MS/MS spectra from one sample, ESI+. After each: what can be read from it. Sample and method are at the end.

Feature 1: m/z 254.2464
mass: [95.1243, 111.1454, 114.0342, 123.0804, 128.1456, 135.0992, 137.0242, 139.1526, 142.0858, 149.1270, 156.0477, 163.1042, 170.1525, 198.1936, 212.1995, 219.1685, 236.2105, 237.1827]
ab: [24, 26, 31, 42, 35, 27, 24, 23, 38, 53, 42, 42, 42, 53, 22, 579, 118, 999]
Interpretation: Ion formula C16H32NO+; adduct and structure open. A better scan would help confirm this. Much of the strong signal is not assigned to this ion. Observed at 753 s.

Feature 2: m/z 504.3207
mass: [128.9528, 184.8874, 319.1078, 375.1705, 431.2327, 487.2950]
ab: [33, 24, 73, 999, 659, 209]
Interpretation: Tentative composition C29H47NO4P+. Observed at 735 s.
Candidates for C29H43O4P [M+NH4]+, with the chance of each: CC(C)(C)c1cc2c(c(C(C)(C)C)c1)OP(=O)(O)Oc1c(cc(C(C)(C)C)cc1C(C)(C)C)C2 (0.47) | other (0.53)
Annotated peaks: m/z 319.1078 C17H20O4P+ | m/z 375.1705 C21H28O4P+ | m/z 431.2327 C25H36O4P+ loss of C4H11N | m/z 487.2950 C29H44O4P+ loss of NH3

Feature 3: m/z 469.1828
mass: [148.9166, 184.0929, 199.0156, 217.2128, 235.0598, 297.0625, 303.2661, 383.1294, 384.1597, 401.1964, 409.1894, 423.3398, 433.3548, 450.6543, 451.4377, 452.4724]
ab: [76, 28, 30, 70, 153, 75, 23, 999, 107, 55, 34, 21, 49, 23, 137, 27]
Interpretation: Tentative composition C26H29O8+. A better scan would help confirm this. Observed at 762 s.

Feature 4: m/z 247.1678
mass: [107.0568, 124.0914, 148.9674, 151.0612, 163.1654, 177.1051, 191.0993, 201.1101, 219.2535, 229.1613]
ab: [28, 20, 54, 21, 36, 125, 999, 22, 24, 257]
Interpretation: Ion formula C16H23O2+; adduct and structure open. A better scan would help confirm this. Much of the strong signal is not assigned to this ion. Observed at 770 s.

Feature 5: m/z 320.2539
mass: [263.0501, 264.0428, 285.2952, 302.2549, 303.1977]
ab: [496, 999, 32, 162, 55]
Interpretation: Ion formula C18H35NNaO2+; adduct and structure open. This ion alone may not settle the call. Observed at 808 s.

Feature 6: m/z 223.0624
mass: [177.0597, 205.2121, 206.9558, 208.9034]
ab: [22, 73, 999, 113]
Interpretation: Reads as siloxane background ion. A better scan would help confirm this. Observed at 741 s.

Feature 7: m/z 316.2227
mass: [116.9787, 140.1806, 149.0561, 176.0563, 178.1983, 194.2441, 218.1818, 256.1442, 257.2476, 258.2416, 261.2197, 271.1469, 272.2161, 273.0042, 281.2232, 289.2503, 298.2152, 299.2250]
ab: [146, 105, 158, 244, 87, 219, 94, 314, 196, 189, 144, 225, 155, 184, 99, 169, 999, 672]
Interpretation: Ion formula C18H31NNaO2+; adduct and structure open. This ion alone may not settle the call. Observed at 726 s.

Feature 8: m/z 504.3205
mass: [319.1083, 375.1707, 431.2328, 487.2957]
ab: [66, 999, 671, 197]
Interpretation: Tentative composition C29H47NO4P+. Observed at 789 s.
Candidates for C29H43O4P [M+NH4]+, with the chance of each: CC(C)(C)c1cc2c(c(C(C)(C)C)c1)OP(=O)(O)Oc1c(cc(C(C)(C)C)cc1C(C)(C)C)C2 (0.47) | other (0.53)
Annotated peaks: m/z 319.1083 C17H20O4P+ | m/z 375.1707 C21H28O4P+ | m/z 431.2328 C25H36O4P+ loss of C4H11N | m/z 487.2957 C29H44O4P+ loss of NH3

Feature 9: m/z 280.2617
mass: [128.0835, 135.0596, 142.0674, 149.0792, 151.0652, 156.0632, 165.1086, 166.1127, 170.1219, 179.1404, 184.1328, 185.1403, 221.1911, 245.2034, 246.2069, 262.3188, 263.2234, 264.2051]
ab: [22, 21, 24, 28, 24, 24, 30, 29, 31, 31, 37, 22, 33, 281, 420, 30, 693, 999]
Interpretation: Tentative composition C18H34NO+. Much of the strong signal is not assigned to this ion. Observed at 811 s.

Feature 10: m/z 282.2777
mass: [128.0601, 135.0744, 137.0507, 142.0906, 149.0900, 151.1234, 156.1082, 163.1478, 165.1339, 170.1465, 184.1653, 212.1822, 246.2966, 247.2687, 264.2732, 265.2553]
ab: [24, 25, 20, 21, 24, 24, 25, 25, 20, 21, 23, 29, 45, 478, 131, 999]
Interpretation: Tentative composition C18H36NO+. Observed at 792 s.

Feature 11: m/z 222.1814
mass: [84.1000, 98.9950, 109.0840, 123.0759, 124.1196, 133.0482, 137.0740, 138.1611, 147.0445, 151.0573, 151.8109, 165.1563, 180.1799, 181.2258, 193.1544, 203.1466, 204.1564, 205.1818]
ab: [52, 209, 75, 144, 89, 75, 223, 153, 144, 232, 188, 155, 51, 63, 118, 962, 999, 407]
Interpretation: Tentative composition C12H25NNaO+. This ion alone may not settle the call. Much of the strong signal is not assigned to this ion. Observed at 794 s.

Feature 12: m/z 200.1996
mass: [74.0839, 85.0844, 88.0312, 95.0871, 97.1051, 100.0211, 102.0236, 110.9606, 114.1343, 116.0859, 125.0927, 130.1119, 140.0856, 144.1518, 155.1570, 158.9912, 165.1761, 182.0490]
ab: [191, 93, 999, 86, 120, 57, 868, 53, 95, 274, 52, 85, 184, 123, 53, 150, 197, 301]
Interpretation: Tentative composition C12H26NO+. Much of the strong signal is not assigned to this ion. Observed at 782 s.

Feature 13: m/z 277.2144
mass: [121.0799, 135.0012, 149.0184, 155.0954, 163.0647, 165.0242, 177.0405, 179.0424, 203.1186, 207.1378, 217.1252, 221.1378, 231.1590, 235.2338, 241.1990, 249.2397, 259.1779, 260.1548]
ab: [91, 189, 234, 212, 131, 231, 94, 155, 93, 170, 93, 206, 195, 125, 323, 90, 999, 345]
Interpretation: Tentative composition C18H29O2+. Much of the strong signal is not assigned to this ion. Observed at 725 s.

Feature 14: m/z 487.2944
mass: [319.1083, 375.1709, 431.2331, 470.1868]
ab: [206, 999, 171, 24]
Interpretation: [M+H]+ of C29H43O4P; best candidate, uncertain: CC(C)(C)c1cc2c(c(C(C)(C)C)c1)OP(=O)(O)Oc1c(cc(C(C)(C)C)cc1C(C)(C)C)C2. Class: Organic phosphoric acids and derivatives. Observed at 731 s.
Candidates for C29H43O4P [M+H]+, with the chance of each: CC(C)(C)c1cc2c(c(C(C)(C)C)c1)OP(=O)(O)Oc1c(cc(C(C)(C)C)cc1C(C)(C)C)C2 (0.53) | CC(C)(C)c1ccc2c(C(C)(C)C)c1Cc1c(C(C)(C)C)ccc(c1C(C)(C)C)OP(=O)(O)O2 (0.04) | COP1(=O)Oc2c(cc(C(C)(C)C)cc2C(C)(C)C)-c2cc(C(C)(C)C)cc(C(C)(C)C)c2O1 (0.04) | CC(C)(C)c1cc2c(c(C(C)(C)C)c1)Cc1c(cc(C(C)(C)C)cc1C(C)(C)C)OP(=O)(O)O2 (0.04) | other (0.35)
Annotated peaks: m/z 319.1083 C17H20O4P+ | m/z 375.1709 C21H28O4P+ | m/z 431.2331 C25H36O4P+ loss of C4H8

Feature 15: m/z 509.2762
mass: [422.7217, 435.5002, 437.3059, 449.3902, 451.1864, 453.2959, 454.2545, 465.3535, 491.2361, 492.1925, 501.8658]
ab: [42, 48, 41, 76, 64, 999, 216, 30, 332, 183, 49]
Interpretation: Ion formula C29H43NaO4P+; adduct and structure open. This ion alone may not settle the call. Observed at 758 s.

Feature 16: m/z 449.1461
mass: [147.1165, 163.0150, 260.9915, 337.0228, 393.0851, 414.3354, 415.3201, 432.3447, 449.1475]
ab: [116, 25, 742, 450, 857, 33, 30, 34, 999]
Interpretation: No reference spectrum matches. Formula candidates: C19H31O8P2+, score 0.37; C24H27NaO5P+, score 0.16. Losses from the precursor: C4H8 to 393.0851. Low-mass fragments fit 147.1165 C11H15+. Observed at 728 s.

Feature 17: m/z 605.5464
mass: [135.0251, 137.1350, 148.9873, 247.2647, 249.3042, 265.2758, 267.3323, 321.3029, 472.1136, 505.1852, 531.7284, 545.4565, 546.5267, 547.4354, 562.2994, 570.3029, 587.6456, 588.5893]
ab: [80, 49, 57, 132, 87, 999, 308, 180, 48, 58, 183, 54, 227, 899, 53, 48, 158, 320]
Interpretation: Ion formula C39H73O4+; adduct and structure open. A better scan would help confirm this. Observed at 761 s.

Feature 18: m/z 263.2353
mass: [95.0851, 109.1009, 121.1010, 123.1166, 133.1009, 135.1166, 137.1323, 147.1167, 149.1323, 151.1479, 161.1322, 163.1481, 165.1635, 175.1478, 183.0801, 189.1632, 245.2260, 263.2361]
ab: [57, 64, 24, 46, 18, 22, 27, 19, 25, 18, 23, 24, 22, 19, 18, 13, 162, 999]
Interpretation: Probably FA 18:2, C18H32O2, as [M+H-H2O]+. Observed at 765 s.
Annotated peaks: m/z 95.0851 C7H11+ | m/z 109.1009 C8H13+ | m/z 121.1010 C9H13+ | m/z 123.1166 C9H15+ | m/z 133.1009 C10H13+ | m/z 135.1166 C10H15+ | m/z 137.1323 C10H17+ | m/z 147.1167 C11H15+ | m/z 149.1323 C11H17+ | m/z 151.1479 C11H19+ | m/z 161.1322 C12H17+ | m/z 163.1481 C12H19+ | m/z 165.1635 C12H21+ loss of C6H10O | m/z 175.1478 C13H19+ loss of C5H12O | m/z 189.1632 C14H21+ loss of C4H10O | m/z 245.2260 C18H29+ loss of H2O | m/z 263.2361 C18H31O+ precursor

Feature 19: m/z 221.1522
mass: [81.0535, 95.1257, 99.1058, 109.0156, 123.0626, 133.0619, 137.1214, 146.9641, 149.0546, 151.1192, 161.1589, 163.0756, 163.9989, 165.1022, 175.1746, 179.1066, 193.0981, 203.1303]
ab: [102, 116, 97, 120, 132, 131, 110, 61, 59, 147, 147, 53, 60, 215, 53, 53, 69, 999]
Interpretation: Tentative composition C14H21O2+. Much of the strong signal is not assigned to this ion. Observed at 795 s.

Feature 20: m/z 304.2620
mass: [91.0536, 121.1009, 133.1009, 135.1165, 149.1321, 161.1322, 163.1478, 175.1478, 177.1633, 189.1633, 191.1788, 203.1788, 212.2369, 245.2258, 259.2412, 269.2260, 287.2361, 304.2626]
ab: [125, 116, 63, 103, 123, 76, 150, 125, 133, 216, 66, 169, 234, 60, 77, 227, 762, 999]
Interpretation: C20H34NO+; most likely C20H33NO as [M+H]+. No structure assigned. Class: Fatty Acyls. Observed at 801 s.
Annotated peaks: m/z 91.0536 C7H7+ | m/z 121.1009 C9H13+ | m/z 133.1009 C10H13+ | m/z 135.1165 C10H15+ | m/z 149.1321 C11H17+ | m/z 161.1322 C12H17+ | m/z 163.1478 C12H19+ | m/z 175.1478 C13H19+ | m/z 177.1633 C13H21+ | m/z 189.1633 C14H21+ | m/z 191.1788 C14H23+ | m/z 203.1788 C15H23+ | m/z 212.2369 C14H30N+ loss of C6H4O | m/z 245.2258 C18H29+ loss of C2H5NO | m/z 259.2412 C19H31+ loss of CH3NO | m/z 269.2260 C20H29+ loss of H2O + NH3 | m/z 287.2361 C20H31O+ loss of NH3 | m/z 304.2626 C20H34NO+ precursor

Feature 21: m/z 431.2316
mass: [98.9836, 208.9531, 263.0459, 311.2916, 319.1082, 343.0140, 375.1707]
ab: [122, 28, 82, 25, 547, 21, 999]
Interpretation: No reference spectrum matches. Formula candidates: C25H36O4P+, score 0.41. Losses from the precursor: C4H8 to 375.1707. Observed at 767 s.

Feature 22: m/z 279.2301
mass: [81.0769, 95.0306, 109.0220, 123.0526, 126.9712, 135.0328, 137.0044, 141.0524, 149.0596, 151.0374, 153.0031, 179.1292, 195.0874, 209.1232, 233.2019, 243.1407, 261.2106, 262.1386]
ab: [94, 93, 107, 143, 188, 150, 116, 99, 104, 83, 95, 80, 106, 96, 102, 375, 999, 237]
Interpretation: Tentative composition C18H31O2+. Much of the strong signal is not assigned to this ion. Observed at 784 s.

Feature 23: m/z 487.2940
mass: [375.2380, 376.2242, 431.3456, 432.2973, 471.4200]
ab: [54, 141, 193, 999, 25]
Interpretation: Ion formula C29H44O4P+; adduct and structure open. A better scan would help confirm this. Much of the strong signal is not assigned to this ion. Observed at 791 s.

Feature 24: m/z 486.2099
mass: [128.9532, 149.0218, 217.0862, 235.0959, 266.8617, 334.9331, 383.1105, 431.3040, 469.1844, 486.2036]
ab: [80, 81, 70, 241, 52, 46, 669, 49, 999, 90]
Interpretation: C26H32NO8+; most likely C26H28O8 as [M+NH4]+. No structure assigned. Observed at 758 s.
Candidates for C26H28O8 [M+NH4]+, with the chance of each: CC1(C)COC(=O)c2ccc(cc2)C(=O)OCC(C)(C)COC(=O)c2ccc(cc2)C(=O)OC1 (0.23) | CC1(C)COC(=O)c2cccc(c2)C(=O)OCC(C)(C)COC(=O)c2cccc(c2)C(=O)OC1 (0.20) | CC1(C)COC(=O)c2ccccc2C(=O)OCC(C)(C)COC(=O)c2ccccc2C(=O)OC1 (0.17) | O=C1OCCCCCOC(=O)c2ccc(cc2)C(=O)OCCCCCOC(=O)c2ccc1cc2 (0.04) | other (0.36)
Annotated peaks: m/z 217.0862 C13H13O3+ | m/z 235.0959 C13H15O4+ | m/z 383.1105 C21H19O7+ | m/z 469.1844 C26H29O8+ loss of NH3

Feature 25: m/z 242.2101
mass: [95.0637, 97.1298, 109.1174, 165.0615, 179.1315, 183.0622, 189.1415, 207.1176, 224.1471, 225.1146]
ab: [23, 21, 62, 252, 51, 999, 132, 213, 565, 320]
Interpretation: Tentative composition C14H28NO2+. A better scan would help confirm this. Much of the strong signal is not assigned to this ion. Observed at 735 s.

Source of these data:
Organism or sample type: Homo sapiens
Mass spectrometer: LTQ Orbitrap Velos
Method: lipidomics, positive mode
Treatment: MERS-CoV delta4b mutant infection
Time: 7 hours
Material: Calu-3 2B4 cells
Title: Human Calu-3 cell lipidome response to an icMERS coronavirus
